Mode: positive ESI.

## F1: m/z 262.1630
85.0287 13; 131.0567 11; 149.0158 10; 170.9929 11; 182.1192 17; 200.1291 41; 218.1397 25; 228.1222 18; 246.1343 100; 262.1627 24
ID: No confident formula. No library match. Retention time: 33 s.

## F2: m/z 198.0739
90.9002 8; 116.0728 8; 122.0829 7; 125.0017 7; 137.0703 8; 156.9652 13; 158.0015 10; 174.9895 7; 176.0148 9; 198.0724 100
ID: Ion formula probably C7H13NNaO4+. Another ion of the same compound would help confirm this. Retention time: 41 s.

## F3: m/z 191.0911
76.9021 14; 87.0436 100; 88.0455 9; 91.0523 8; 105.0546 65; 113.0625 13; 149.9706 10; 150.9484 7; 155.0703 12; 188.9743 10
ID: Ion formula probably C8H15O5+. The call may need more than this one scan. Retention time: 129 s.
Structure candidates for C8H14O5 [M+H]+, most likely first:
  CC(O)CC(=O)OC(C)CC(=O)O 19%
  none of these 81%
Peak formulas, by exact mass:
  87.0436 C4H7O2+
  105.0546 C4H9O3+ (loss of C4H6O2)
  155.0703 C8H11O3+ (loss of 2 H2O)

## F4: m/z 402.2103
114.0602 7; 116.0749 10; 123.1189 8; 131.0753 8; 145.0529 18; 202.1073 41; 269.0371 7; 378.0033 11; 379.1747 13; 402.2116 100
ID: No confident formula. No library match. Retention time: 137 s.

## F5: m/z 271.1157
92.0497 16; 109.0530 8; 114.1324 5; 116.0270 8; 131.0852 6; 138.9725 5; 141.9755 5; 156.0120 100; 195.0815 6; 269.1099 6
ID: Fragments with one fitting formula: 131.0852 C10H11+, 92.0497 C6H6N+. No confident formula. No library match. Retention time: 152 s.

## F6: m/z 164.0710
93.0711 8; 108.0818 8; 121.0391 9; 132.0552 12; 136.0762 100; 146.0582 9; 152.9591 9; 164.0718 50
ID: Likely formula C9H9NO2 ([M+H]+, ion C9H10NO2+). A better scan would help confirm this. Retention time: 180 s.
Structure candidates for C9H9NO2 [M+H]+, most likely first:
  1-(2-cyclopropylethynyl)pyrrolidine-2,5-dione, O=C1CCC(=O)N1C#CC1CC1 14%
  none of these 86%
Peak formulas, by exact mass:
  136.0762 C8H10NO+ (loss of CO)
  164.0718 precursor

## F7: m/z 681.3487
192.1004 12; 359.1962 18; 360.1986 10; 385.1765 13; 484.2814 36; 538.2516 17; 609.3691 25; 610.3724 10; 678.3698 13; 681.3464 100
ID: No confident formula. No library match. Retention time: 220 s.

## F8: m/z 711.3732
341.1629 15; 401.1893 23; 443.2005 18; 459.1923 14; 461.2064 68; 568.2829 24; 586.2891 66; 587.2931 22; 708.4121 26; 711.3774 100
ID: No confident formula. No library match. Retention time: 296 s.

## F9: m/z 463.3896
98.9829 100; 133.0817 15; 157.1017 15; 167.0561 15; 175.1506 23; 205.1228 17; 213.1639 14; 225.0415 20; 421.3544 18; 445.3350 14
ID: Fragments with one fitting formula: 167.0561 C6H7N4O2+, 157.1017 C12H13+. No confident formula. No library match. Retention time: 573 s.

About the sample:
Species: Homo sapiens
MS platform: maXis impact HD
Method: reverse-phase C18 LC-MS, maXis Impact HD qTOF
Material: stool (fecal swab)
Extract: 90% ethanol-water
Data set: American Gut Phase 1 - Metabolomics
Accession: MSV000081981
